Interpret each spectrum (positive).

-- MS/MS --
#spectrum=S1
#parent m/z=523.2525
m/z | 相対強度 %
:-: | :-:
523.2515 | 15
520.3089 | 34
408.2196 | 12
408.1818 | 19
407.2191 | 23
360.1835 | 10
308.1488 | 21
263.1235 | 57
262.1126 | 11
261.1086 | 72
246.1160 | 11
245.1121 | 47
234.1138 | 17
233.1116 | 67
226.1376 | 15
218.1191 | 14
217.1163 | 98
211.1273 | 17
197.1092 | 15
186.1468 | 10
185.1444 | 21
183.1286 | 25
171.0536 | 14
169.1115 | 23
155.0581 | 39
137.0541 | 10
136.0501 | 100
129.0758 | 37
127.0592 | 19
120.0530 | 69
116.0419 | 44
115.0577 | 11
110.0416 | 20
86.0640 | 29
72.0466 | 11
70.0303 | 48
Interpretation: Low-mass fragments fit 136.0501 C6H6N3O+. It comes off at 184 s.

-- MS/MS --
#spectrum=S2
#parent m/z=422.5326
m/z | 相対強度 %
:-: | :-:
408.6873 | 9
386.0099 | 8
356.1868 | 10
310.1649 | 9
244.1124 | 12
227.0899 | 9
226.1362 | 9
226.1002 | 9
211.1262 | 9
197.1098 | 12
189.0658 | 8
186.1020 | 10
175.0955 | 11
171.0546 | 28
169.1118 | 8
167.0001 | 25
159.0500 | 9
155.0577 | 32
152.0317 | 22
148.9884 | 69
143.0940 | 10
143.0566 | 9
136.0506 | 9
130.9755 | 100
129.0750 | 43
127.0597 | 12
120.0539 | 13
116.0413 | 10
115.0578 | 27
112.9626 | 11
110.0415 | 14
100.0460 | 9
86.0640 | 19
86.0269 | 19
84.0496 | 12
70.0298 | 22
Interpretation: Reads as inorganic or metal-containing ion. A better scan would help confirm this. It comes off at 140 s.

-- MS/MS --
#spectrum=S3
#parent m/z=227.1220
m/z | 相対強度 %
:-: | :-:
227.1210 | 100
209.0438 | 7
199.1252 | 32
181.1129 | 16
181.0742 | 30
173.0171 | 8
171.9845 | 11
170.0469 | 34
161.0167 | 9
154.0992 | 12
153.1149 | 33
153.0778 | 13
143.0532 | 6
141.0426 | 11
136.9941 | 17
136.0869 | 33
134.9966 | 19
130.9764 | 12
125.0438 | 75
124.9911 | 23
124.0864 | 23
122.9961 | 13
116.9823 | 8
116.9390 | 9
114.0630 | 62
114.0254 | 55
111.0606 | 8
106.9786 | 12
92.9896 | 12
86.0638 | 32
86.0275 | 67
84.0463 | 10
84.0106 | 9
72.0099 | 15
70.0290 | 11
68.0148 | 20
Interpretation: The ion at 114.0630 would be the monomer if this is a proton-bound dimer. Low-mass fragments fit 70.0290 C3H4NO+. It comes off at 134 s.

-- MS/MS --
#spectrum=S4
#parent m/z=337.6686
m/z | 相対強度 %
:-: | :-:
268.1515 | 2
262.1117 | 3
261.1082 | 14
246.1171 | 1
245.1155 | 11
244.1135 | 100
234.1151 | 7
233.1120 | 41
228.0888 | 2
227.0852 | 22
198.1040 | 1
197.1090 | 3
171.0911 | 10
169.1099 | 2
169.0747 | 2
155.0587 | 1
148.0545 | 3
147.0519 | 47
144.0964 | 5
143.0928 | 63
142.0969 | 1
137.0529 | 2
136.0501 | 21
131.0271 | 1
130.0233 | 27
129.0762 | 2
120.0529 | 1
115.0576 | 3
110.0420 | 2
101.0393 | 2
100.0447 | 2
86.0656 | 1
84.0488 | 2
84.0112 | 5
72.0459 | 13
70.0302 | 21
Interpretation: Low-mass fragments fit 136.0501 C6H6N3O+. It comes off at 154 s.

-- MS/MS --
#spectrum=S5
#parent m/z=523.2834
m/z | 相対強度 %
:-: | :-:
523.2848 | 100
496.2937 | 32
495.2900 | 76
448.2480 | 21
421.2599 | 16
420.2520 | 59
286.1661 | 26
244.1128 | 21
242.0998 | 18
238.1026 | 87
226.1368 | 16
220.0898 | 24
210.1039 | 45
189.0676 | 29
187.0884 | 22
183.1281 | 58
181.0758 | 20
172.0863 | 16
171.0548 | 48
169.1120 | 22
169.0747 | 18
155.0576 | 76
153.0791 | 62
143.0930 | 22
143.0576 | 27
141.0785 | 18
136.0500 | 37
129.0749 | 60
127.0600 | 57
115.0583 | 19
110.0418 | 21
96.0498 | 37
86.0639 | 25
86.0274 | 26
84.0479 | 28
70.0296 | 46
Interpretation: Low-mass fragments fit 172.0863 C10H10N3+, 143.0930 C5H11N4O+. It comes off at 140 s.

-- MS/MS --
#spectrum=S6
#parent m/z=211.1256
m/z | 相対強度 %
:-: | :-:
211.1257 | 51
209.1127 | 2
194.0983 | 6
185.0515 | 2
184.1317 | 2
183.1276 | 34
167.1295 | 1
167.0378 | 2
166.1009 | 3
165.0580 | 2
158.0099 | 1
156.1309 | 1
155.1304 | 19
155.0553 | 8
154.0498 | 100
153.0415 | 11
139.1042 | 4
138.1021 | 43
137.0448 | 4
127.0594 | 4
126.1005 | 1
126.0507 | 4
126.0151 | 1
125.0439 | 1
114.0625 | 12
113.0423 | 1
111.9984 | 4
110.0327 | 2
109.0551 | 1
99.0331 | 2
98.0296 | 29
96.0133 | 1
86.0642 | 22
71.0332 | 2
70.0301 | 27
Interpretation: No annotation. It comes off at 159 s.

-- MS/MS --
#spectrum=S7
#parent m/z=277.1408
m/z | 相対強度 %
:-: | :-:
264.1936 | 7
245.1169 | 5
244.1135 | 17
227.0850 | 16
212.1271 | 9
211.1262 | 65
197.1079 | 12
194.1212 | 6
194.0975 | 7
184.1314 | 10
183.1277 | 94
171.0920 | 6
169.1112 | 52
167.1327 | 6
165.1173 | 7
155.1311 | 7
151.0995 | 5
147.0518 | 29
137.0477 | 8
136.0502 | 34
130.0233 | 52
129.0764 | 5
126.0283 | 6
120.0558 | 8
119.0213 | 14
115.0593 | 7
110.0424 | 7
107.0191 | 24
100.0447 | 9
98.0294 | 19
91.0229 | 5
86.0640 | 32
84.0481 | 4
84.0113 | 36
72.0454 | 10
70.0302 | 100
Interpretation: Low-mass fragments fit 171.0920 C11H11N2+, 120.0558 C6H6N3+. It comes off at 158 s.

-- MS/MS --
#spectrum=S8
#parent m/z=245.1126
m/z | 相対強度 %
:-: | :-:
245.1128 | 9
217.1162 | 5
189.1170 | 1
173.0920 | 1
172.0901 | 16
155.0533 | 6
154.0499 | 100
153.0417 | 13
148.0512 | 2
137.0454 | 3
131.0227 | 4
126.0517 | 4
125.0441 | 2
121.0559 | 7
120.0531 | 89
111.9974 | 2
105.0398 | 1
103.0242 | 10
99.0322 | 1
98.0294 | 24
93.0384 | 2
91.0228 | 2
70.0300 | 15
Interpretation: Losses from the precursor: C3H9NO2 to 154.0499. Low-mass fragments fit 154.0499 C7H8NO3+. It comes off at 175 s.

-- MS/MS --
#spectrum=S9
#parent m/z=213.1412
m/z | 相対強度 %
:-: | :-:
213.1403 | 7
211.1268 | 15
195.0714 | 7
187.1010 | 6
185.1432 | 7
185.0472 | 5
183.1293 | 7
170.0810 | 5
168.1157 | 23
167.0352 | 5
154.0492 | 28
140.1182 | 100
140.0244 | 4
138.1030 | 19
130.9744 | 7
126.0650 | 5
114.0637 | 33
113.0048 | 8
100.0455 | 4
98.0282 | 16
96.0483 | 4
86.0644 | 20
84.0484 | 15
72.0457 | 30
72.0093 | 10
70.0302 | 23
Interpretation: No confident match or formula. It comes off at 182 s.

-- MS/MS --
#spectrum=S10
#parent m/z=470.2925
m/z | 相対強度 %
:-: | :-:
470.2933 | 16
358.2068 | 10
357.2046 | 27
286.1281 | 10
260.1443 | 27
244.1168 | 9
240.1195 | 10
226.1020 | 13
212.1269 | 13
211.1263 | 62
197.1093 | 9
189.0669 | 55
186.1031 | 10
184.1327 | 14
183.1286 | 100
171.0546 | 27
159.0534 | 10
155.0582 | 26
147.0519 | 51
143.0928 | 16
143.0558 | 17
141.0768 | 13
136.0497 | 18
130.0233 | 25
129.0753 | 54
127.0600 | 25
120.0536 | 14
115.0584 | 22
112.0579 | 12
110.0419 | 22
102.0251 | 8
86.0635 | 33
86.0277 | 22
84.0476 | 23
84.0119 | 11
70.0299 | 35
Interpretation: Low-mass fragments fit 143.0928 C5H11N4O+, 141.0768 C5H9N4O+. It comes off at 152 s.

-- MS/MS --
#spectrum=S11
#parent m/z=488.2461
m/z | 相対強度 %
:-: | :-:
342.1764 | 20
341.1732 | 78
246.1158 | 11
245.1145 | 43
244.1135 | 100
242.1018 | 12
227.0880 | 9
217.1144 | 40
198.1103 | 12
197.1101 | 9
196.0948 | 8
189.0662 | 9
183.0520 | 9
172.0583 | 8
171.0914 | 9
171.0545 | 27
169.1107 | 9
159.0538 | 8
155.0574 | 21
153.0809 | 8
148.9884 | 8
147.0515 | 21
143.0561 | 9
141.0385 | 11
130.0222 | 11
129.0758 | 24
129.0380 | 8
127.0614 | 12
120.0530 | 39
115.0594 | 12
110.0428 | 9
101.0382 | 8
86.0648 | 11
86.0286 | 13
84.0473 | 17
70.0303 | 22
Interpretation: Low-mass fragments fit 171.0914 C11H11N2+, 101.0382 C8H5+. It comes off at 135 s.

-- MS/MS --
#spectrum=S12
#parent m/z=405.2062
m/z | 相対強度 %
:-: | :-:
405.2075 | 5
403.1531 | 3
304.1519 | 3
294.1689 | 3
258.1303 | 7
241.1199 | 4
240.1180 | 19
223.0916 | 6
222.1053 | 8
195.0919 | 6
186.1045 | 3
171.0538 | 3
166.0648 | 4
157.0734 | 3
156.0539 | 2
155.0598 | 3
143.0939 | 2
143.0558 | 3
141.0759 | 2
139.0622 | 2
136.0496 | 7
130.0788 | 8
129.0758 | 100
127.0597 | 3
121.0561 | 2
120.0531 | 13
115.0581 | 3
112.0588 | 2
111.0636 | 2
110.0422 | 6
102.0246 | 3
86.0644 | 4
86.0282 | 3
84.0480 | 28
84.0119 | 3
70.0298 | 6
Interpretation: Probably not a sample metabolite as such: magnesium adduct ion, MgC14H34N2O8Na+. It comes off at 144 s.

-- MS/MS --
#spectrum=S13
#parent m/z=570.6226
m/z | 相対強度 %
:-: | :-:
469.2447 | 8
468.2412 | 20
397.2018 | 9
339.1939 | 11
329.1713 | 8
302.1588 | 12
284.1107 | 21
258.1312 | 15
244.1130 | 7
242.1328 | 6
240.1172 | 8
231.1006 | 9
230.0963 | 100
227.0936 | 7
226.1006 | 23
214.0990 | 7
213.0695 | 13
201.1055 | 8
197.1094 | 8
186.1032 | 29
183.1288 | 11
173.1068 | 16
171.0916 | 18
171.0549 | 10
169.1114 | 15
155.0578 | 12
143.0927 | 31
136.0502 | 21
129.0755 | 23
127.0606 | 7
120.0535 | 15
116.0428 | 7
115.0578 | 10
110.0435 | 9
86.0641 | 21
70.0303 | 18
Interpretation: Low-mass fragments fit 173.1068 C11H13N2+, 171.0916 C11H11N2+, 143.0927 C5H11N4O+, 136.0502 C6H6N3O+. It comes off at 179 s.

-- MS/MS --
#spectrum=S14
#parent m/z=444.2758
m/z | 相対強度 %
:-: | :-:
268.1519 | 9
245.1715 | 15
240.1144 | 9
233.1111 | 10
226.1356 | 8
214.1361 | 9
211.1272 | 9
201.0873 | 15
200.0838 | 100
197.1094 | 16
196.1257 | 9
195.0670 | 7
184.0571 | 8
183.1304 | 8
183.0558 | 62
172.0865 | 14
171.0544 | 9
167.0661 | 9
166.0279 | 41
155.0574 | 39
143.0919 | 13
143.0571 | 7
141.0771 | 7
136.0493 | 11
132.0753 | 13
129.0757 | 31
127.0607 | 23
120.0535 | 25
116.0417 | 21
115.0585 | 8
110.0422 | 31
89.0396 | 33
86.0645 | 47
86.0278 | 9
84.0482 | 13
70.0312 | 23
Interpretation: Low-mass fragments fit 172.0865 C10H10N3+, 141.0771 C5H9N4O+. It comes off at 166 s.

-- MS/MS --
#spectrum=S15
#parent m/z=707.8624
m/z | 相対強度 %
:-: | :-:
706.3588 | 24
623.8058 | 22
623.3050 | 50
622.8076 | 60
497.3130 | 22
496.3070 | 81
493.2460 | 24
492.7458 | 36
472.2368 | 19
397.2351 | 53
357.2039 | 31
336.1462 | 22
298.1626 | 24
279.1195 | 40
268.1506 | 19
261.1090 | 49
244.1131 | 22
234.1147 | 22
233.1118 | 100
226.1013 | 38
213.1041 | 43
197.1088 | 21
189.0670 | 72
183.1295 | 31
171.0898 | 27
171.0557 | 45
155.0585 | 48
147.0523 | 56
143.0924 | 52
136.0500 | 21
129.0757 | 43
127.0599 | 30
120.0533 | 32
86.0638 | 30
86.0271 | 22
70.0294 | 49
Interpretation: Low-mass fragments fit 143.0924 C5H11N4O+, 136.0500 C6H6N3O+. It comes off at 171 s.

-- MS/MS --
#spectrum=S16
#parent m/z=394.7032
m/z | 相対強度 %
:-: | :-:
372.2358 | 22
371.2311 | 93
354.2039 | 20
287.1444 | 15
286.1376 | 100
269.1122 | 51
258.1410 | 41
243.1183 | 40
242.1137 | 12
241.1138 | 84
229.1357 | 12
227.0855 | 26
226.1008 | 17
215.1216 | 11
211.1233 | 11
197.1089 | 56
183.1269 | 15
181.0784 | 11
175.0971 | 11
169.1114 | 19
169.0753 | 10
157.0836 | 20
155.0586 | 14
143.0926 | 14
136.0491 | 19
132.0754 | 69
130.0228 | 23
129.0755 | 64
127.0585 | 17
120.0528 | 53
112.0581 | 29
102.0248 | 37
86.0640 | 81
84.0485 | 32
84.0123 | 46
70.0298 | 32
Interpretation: Low-mass fragments fit 143.0926 C5H11N4O+. It comes off at 163 s.

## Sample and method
Organism: Staphylococcus sp.
MS platform: impact HD
Run details: material: culture extract of skin isolate; medium: TSB; setting: human skin isolate; extract: SPE HLB, 100% MeOH elution
Study: Human Skin Microbiome Isolates
